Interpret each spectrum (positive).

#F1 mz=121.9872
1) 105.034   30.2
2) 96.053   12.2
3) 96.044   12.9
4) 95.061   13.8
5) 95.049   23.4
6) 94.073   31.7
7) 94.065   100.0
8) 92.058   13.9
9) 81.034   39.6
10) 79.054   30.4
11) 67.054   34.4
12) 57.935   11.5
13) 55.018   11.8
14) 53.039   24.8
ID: No annotation. Retention 2.9 min.

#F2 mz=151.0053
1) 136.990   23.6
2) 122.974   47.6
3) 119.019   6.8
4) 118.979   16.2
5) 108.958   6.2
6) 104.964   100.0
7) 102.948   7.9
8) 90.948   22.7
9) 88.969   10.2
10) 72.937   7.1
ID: Likely inorganic or metal-containing ion. (p = 0.80). Retention 3.0 min.

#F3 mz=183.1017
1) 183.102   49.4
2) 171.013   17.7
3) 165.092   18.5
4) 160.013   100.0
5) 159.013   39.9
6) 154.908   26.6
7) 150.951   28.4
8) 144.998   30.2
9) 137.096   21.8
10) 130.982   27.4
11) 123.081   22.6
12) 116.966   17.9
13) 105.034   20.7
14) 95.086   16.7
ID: C10H15O3+; most likely C10H14O3 as [M+H]+. No structure assigned. Retention 2.9 min.

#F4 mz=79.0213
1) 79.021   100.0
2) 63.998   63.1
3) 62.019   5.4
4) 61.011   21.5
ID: Dimethyl sulfoxide, C[S+](C)[O-]; C2H6OS, [M+H]+. No standard was run. (p = 0.90). Retention 2.9 min.
Peak assignments: 79.021 precursor; 61.011 C2H5S+ (loss of H2O)
Ranked candidates for C2H6OS [M+H]+: 0.90 Dimethyl sulfoxide, C[S+](C)[O-]; 0.10 something else

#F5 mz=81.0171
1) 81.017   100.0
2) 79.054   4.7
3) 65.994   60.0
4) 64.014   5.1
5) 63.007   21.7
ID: Neutral losses: H2O to 63.007. Retention 3.2 min.

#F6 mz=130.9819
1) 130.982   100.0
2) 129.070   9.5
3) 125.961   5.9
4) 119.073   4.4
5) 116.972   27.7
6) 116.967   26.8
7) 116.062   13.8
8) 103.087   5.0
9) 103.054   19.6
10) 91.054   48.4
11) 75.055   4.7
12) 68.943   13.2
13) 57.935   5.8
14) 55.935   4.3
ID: Not annotated. Retention 3.0 min.

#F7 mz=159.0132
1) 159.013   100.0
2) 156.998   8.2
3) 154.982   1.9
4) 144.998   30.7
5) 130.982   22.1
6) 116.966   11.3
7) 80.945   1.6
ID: Neutral losses: C2H4 to 130.982, C3H6 to 116.966. Retention 2.9 min.

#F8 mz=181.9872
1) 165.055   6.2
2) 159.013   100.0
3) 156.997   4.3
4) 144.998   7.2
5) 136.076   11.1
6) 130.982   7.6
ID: Likely inorganic or metal-containing ion. A better scan would help confirm this. (p = 0.78). Retention 3.0 min.

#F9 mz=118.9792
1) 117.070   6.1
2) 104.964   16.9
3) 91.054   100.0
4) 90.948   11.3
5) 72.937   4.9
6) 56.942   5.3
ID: Neutral losses: C2H4 to 90.948. Retention 3.1 min.

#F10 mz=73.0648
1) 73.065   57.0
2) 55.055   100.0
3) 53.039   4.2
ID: C4H9O+; most likely C4H8O as [M+H]+. No structure assigned. Class: Organooxygen compounds. (p = 0.95). Retention 3.1 min.
Peak assignments: 73.065 precursor; 55.055 C4H7+ (loss of H2O)
Ranked candidates for C4H8O [M+H]+: 0.47 Butanone, CCC(C)=O; 0.11 2-methylpropanal, CC(C)C=O; 0.42 something else

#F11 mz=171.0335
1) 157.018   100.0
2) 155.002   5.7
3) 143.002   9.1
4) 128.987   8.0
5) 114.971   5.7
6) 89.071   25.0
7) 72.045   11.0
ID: Probably not a sample metabolite as such: calcium adduct ion, CaC7H10NNa+. (p = 0.72). Retention 2.9 min.

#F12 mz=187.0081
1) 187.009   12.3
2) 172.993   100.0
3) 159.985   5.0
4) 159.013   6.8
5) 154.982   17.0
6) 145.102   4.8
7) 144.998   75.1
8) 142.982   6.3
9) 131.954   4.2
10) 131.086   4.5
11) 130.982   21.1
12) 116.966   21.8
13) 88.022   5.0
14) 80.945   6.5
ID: Neutral losses: CH4O to 154.982, C2H2O to 144.998. Retention 3.0 min.

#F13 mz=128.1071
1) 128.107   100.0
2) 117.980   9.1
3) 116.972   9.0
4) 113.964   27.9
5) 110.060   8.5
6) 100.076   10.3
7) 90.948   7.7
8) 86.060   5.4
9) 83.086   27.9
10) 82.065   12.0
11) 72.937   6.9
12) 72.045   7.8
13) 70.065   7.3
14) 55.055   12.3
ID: C7H14NO+; most likely C7H13NO as [M+H]+. No structure assigned. (p = 0.77). Retention 3.0 min.
Peak assignments: 128.107 precursor; 100.076 C5H10NO+ (loss of C2H4); 86.060 C4H8NO+ (loss of C3H6); 83.086 C6H11+ (loss of CH3NO); 82.065 C5H8N+ (loss of C2H6O); 72.045 C3H6NO+ (loss of C4H8); 70.065 C4H8N+ (loss of C3H6O); 55.055 C4H7+ (loss of C3H7NO)

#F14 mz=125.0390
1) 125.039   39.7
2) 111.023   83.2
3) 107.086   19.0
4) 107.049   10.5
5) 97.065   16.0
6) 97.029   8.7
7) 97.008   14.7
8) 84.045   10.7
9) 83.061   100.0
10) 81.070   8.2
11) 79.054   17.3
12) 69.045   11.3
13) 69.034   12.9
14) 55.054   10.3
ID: Neutral losses: C2H4 to 97.008. Retention 3.0 min.

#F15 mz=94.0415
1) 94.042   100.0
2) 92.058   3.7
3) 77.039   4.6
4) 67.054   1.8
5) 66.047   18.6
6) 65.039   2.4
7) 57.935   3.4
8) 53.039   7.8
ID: Neutral losses: CO to 66.047. Fragments with one fitting formula: 77.039 C6H5+, 65.039 C5H5+, 53.039 C4H5+. Retention 3.1 min.

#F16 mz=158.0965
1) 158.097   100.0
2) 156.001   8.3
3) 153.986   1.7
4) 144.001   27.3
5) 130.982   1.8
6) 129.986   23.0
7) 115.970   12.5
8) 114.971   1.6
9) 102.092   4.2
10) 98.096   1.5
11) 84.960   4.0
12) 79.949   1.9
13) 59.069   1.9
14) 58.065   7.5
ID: Not annotated. Retention 3.0 min.

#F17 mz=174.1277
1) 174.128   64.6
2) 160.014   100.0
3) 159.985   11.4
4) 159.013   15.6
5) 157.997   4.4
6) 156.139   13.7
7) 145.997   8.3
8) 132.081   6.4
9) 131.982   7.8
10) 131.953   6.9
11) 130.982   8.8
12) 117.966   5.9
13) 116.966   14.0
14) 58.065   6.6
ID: Tentative composition C12H16N+. Another ion of the same compound would help confirm this. Much of the strong signal is not assigned to this ion. Retention 3.0 min.

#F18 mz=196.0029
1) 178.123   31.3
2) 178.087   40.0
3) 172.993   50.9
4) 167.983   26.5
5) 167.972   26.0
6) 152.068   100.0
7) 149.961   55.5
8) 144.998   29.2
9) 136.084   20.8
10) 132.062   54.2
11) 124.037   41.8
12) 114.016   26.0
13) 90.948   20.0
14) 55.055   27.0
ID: Probably not a sample metabolite as such: iron adduct ion, FeC4H12O5+. A better scan would help confirm this. (p = 0.95). Retention 3.0 min.

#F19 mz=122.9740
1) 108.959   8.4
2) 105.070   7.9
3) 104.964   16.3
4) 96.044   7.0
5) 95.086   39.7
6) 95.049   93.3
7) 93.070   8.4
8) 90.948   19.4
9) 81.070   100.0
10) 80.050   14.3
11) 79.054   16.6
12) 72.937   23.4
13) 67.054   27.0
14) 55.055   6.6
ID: Neutral losses: H2O to 104.964, CH4O to 90.948. Retention 3.1 min.

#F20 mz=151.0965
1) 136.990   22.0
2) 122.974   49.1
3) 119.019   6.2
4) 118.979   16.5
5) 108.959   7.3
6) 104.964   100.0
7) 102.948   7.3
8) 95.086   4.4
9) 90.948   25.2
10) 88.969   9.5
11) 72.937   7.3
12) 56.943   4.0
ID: C6H15O4+; most likely C6H14O4 as [M+H]+. No structure assigned. Much of the strong signal is not assigned to this ion. Retention 3.2 min.

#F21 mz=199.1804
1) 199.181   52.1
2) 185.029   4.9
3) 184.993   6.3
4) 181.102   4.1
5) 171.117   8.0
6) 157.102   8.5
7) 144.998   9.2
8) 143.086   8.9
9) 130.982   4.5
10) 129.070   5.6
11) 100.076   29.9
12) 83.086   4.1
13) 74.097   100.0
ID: Tentative composition C11H23N2O+. This spectrum alone may not be enough to confirm it. (p = 0.83). Retention 3.1 min.
Peak assignments: 199.181 precursor; 100.076 C5H10NO+ (loss of C6H13N); 83.086 C6H11+ (loss of C5H12N2O); 74.097 C4H12N+ (loss of C7H11NO)
Ranked candidates for C11H22N2O [M+H]+: 0.33 3-cyclohexyl-1,1-diethylurea, CCN(CC)C(=O)NC1CCCCC1; 0.67 something else

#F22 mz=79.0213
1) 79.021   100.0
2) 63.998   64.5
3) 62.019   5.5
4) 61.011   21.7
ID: Dimethyl sulfoxide, C[S+](C)[O-]; C2H6OS, [M+H]+. No standard was run. (p = 0.90). Retention 3.1 min.
Peak assignments: 79.021 precursor; 61.011 C2H5S+ (loss of H2O)
Ranked candidates for C2H6OS [M+H]+: 0.90 Dimethyl sulfoxide, C[S+](C)[O-]; 0.10 something else

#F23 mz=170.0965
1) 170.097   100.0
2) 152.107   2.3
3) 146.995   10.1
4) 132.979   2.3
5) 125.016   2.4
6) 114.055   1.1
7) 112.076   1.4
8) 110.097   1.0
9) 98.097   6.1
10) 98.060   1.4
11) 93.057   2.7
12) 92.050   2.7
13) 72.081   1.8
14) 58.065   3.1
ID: Composition C12H12N+; not identified further. Retention 2.9 min.

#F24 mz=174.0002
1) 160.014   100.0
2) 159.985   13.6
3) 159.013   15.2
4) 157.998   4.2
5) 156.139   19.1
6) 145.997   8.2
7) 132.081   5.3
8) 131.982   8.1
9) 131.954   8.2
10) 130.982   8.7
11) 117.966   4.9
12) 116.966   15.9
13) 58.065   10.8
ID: Unassigned. Retention 3.0 min.

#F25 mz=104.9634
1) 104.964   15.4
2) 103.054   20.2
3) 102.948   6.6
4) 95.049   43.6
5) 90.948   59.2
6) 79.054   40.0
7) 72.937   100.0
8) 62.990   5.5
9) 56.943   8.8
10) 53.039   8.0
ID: Probably not a sample metabolite as such: iron adduct ion, FeCH5O2+. (p = 0.97). Retention 3.1 min.

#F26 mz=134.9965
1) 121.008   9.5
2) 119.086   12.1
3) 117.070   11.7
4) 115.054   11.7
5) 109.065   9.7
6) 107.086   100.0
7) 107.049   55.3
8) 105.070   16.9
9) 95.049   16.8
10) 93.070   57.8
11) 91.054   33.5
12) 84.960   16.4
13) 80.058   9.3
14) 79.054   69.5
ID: Unassigned. Retention 3.1 min.

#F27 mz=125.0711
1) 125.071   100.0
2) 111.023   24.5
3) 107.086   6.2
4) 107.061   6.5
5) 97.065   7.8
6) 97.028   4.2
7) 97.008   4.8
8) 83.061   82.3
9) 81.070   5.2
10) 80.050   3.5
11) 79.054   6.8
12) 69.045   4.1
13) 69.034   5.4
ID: C6H9N2O+; most likely C6H8N2O as [M+H]+. No structure assigned. (p = 0.89). Retention 2.9 min.
Peak assignments: 125.071 precursor; 107.061 C6H7N2+ (loss of H2O); 83.061 C4H7N2+ (loss of C2H2O); 80.050 C5H6N+ (loss of CH3NO); 69.045 C3H5N2+ (loss of C3H4O); 69.034 C4H5O+ (loss of C2H4N2)
Ranked candidates for C6H8N2O [M+H]+: 0.06 1-(1-methylimidazol-2-yl)ethanone, CC(=O)c1nccn1C; 0.03 1-(1,4-dihydropyrazin-2-yl)ethanone, CC(=O)C1=CNC=CN1; 0.03 1-(4-methyl-4H-pyrazol-3-yl)ethanone, CC(=O)C1=NN=CC1C; 0.88 something else

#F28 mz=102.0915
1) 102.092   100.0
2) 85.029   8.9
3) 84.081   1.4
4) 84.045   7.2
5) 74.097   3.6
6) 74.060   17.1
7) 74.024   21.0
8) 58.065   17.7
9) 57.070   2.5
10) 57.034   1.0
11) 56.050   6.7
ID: Composition C5H12NO+; not identified further. (p = 1.00). Retention 3.2 min.
Peak assignments: 102.092 precursor; 84.081 C5H10N+ (loss of H2O); 74.097 C4H12N+ (loss of CO); 74.060 C3H8NO+ (loss of C2H4); 58.065 C3H8N+ (loss of C2H4O); 57.070 C4H9+ (loss of CH3NO); 57.034 C3H5O+ (loss of C2H7N); 56.050 C3H6N+ (loss of C2H6O)

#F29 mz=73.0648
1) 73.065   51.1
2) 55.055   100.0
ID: C4H9O+; most likely C4H8O as [M+H]+. No structure assigned. (p = 0.95). Retention 3.0 min.
Peak assignments: 73.065 precursor; 55.055 C4H7+ (loss of H2O)
Ranked candidates for C4H8O [M+H]+: 0.47 Butanone, CCC(C)=O; 0.11 2-methylpropanal, CC(C)C=O; 0.42 something else

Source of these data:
Mass spectrometer: Q Exactive HF
Setting: river, Luxembourg monitoring
Method: LC-HRMS Q Exactive HF, positive mode
Extract: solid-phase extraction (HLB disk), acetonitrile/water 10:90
Material: river surface water
Study: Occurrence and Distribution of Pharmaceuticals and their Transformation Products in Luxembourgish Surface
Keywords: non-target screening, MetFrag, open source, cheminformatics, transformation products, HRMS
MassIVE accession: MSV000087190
